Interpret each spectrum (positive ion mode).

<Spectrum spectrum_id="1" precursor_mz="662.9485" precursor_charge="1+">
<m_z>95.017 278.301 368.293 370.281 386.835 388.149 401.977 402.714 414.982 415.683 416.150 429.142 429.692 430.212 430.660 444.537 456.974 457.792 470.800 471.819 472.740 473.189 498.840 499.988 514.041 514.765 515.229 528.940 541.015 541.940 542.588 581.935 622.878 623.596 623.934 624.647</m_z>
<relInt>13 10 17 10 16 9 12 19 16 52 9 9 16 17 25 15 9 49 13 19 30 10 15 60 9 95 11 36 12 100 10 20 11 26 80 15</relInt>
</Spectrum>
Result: Likely inorganic or metal-containing ion. Retention 40.5 min.

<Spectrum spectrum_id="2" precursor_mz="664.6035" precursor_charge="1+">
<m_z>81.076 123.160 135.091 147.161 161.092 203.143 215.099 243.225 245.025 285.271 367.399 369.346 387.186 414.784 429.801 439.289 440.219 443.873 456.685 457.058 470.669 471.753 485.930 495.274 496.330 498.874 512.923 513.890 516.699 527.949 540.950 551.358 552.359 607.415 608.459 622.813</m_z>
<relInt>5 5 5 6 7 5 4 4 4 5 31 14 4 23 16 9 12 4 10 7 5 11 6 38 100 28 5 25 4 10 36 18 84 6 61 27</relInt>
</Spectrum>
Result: Best ion formula, uncertain: C45H78NO2+. Much of the strong signal is not assigned to this ion. Retention 40.5 min.

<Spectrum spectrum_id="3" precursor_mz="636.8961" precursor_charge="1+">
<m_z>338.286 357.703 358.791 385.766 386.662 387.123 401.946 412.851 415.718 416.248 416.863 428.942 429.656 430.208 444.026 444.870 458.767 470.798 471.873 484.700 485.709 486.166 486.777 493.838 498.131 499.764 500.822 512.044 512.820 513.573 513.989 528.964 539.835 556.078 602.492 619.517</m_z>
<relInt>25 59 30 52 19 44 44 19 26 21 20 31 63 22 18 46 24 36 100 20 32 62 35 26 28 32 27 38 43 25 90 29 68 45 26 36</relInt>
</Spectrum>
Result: Likely inorganic or metal-containing ion. Retention 40.5 min.

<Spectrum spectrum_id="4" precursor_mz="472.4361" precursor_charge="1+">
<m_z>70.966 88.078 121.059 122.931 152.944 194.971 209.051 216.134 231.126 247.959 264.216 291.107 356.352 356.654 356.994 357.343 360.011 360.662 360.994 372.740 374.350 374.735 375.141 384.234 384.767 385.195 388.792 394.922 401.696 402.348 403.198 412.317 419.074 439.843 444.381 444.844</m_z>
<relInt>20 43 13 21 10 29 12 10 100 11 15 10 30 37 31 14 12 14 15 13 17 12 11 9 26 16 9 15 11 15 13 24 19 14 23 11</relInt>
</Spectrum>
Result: Best ion formula, uncertain: C28H58NO4+. Retention 40.5 min.

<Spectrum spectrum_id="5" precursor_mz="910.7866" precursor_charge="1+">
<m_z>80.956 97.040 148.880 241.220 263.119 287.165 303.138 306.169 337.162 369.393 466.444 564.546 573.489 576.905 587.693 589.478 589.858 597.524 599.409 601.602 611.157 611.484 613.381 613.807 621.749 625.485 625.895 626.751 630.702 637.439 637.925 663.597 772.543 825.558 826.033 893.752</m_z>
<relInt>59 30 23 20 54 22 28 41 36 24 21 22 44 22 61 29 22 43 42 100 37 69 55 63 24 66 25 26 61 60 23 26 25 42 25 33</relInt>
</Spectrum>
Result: Best ion formula, uncertain: C58H104NO6+. Much of the strong signal is not assigned to this ion. Retention 40.5 min.

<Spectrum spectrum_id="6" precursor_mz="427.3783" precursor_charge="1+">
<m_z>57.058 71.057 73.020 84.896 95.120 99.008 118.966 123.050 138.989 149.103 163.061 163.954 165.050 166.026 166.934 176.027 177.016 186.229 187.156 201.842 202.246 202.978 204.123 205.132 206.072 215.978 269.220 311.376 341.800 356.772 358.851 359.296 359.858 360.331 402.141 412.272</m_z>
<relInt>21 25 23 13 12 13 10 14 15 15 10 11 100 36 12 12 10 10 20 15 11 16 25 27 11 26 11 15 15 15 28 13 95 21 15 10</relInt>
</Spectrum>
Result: Best ion formula, uncertain: C26H51O4+. A better scan would help confirm this. Much of the strong signal is not assigned to this ion. Retention 40.5 min.

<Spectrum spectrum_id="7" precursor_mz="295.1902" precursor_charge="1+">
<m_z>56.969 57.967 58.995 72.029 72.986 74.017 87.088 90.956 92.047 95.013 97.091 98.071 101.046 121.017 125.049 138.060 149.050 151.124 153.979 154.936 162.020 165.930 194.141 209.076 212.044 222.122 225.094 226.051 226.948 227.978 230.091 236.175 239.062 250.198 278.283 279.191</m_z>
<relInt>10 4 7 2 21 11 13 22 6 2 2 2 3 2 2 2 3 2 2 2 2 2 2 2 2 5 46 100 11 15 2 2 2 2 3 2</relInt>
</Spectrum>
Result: Likely siloxane background ion. A better scan would help confirm this. Retention 40.5 min.

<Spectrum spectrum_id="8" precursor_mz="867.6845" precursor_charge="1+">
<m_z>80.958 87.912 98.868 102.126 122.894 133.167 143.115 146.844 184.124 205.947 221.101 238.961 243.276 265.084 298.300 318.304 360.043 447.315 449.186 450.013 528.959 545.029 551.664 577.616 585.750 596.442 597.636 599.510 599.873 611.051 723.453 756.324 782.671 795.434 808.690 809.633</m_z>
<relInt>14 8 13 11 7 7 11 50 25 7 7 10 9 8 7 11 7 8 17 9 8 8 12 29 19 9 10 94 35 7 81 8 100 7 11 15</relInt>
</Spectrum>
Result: Best ion formula, uncertain: C53H96KO6+. Another ion of the same compound would help confirm this. Much of the strong signal is not assigned to this ion. Retention 40.5 min.

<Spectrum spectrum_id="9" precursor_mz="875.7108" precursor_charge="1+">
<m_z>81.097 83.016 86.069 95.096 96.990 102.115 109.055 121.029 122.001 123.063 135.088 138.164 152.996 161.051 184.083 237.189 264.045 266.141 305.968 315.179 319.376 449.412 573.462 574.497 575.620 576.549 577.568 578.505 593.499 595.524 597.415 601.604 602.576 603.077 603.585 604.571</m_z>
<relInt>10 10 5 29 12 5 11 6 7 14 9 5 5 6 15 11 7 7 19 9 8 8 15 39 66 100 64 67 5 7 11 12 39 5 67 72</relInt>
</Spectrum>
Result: Best ion formula, uncertain: C55H96NaO6+. Another ion of the same compound would help confirm this. Retention 40.5 min.

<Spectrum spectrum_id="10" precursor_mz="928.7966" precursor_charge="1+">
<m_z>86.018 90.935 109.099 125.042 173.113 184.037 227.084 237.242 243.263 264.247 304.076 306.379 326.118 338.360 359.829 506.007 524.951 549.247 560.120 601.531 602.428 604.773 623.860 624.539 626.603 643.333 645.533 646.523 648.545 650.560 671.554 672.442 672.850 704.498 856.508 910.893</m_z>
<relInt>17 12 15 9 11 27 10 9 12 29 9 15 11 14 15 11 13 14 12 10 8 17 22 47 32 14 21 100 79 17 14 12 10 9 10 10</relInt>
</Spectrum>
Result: Best ion formula, uncertain: C58H106NO7+. Retention 40.5 min.

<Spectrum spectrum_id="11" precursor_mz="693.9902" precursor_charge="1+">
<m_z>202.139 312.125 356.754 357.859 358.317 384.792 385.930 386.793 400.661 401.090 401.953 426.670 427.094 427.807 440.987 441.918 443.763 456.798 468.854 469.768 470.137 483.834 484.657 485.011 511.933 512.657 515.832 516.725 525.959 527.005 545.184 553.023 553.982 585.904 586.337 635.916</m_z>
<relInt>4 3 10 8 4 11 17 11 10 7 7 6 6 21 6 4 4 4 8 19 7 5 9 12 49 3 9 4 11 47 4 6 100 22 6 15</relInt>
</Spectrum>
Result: Likely inorganic or metal-containing ion. Retention 40.5 min.

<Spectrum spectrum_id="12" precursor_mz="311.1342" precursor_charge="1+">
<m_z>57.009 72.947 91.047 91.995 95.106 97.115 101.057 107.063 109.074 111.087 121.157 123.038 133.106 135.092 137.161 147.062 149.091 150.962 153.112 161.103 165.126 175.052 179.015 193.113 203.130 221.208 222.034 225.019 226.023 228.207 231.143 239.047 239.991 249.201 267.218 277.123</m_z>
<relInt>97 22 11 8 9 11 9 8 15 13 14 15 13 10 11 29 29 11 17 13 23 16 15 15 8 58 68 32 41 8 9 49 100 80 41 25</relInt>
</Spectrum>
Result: Likely siloxane background ion. A better scan would help confirm this. Retention 40.5 min.

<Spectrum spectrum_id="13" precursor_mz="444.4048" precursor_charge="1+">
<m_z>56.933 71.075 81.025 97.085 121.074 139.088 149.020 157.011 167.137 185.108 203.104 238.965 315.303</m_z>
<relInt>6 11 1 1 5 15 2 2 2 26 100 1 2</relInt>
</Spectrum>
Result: Best ion formula, uncertain: C26H54NO4+. Much of the strong signal is not assigned to this ion. Retention 40.5 min.

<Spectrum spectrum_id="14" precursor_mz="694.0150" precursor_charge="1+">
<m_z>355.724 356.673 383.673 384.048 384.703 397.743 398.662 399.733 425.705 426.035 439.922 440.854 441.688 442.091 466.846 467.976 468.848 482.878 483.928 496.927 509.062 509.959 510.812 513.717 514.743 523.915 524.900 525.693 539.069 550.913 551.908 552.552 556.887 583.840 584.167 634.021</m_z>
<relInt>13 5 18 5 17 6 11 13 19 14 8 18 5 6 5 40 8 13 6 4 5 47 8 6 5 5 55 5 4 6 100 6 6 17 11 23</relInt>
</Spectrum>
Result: Likely inorganic or metal-containing ion. Retention 40.5 min.

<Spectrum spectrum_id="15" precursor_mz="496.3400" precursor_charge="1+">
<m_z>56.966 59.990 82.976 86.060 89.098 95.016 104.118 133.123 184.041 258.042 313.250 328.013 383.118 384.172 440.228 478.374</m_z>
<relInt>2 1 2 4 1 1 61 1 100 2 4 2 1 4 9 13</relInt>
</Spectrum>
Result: Ion formula C24H51NO7P+; adduct and structure open. A better scan would help confirm this. Retention 40.5 min.

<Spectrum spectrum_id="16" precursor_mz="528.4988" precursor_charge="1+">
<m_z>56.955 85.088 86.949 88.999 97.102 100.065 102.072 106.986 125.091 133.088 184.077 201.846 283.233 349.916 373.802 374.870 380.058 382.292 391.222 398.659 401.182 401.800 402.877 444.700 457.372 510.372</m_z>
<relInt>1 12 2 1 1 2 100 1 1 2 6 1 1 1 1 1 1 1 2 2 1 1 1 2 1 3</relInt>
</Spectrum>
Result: Best ion formula, uncertain: C32H66NO4+. A better scan would help confirm this. Much of the strong signal is not assigned to this ion. Retention 40.5 min.

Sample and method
Organism or sample type: Homo sapiens
Mass spectrometer: Orbitrap Eclipse
Study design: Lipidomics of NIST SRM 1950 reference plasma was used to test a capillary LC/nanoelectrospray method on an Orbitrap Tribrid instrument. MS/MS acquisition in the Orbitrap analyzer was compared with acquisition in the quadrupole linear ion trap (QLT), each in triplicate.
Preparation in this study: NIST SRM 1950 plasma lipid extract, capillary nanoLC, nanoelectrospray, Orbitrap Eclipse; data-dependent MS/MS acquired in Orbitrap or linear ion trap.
Method: MS/MS in quadrupole linear ion trap
Material: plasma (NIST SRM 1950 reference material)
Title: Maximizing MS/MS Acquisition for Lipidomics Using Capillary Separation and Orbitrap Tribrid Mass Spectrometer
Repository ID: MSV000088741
